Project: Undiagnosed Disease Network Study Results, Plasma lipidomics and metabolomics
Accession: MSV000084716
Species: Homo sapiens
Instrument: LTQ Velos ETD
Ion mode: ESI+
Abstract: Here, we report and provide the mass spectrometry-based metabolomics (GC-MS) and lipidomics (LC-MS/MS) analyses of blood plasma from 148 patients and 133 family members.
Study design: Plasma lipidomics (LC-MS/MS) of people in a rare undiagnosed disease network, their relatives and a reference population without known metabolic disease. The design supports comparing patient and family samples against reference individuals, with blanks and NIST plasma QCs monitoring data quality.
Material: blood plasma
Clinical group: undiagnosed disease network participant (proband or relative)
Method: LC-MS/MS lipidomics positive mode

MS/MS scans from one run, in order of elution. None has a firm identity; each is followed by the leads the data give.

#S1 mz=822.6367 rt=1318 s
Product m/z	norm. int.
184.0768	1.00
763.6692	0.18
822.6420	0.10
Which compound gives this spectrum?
Ion formula probably C48H89NO7P+.

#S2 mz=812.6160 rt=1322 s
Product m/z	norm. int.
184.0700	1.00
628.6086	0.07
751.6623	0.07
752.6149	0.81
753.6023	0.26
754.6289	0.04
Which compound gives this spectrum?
Composition C46H87NO8P+; not identified further.

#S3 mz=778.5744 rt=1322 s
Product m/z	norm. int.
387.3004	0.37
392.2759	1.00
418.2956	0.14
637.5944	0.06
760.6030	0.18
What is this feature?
Peaks explained: 637.5944 C44H77O2+, 418.2956 C25H40NO4+. Ion formula probably C45H81NO7P+.

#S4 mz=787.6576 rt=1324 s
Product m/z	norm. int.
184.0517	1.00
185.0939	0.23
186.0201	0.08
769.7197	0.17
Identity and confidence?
Likely the lipid SM 40:2;O2 (C45H89N2O6P, [M+H]+). What was isolated is the M+2 isotope of that ion.

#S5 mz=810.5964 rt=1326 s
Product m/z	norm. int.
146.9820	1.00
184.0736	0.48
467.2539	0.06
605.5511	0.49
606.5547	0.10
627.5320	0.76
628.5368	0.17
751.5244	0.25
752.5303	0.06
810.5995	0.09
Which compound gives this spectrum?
Neutral losses: C3H9N to 751.5244. Ion formula probably C44H86NNaO8P+. This scan alone may not settle the call.

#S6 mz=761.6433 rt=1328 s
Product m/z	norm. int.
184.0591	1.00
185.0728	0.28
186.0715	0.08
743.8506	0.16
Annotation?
Ion formula probably C43H88N2O6P+. What was isolated is the M+2 isotope of that ion.

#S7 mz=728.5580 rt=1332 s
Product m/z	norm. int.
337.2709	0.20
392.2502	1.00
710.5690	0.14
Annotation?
Ion formula probably C41H79NO7P+. Class: Glycerophospholipids.

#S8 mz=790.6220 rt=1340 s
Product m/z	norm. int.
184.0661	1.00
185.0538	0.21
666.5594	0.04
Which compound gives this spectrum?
Ion formula probably C44H87NO8P+. What was isolated is the M+2 isotope of that ion.

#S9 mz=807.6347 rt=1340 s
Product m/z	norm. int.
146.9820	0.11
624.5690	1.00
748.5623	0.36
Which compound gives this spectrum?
Neutral losses: C3H9N to 748.5623. Tentatively the lipid SM 40:2;O2 (C45H89N2O6P, [M+Na]+).

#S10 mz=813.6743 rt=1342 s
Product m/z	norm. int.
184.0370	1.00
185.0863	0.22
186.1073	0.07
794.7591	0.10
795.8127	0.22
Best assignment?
Likely the lipid SM 42:3;O2 (C47H91N2O6P, [M+H]+). What was isolated is the M+2 isotope of that ion.

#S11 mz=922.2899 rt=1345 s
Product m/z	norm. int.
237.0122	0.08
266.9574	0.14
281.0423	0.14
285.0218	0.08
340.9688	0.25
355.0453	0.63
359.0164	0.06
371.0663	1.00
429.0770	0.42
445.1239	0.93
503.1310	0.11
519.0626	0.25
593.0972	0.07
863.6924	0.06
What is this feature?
Reads as siloxane background ion. This scan alone may not settle the call.

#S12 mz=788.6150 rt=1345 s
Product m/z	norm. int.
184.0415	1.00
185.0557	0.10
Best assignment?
Ion formula probably C44H87NO8P+. Much of the strong signal is not assigned to this ion.

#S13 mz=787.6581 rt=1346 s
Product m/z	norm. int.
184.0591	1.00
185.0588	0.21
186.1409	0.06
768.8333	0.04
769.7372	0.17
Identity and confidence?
Ion formula probably C45H90N2O6P+. What was isolated is the M+2 isotope of that ion.

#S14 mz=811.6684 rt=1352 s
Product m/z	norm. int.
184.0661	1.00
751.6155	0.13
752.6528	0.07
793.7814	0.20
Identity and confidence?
Ion formula probably C47H92N2O6P+. This scan alone may not settle the call.

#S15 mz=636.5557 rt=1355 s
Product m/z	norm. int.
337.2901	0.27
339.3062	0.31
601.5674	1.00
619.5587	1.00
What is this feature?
Reads as inorganic or metal-containing ion.
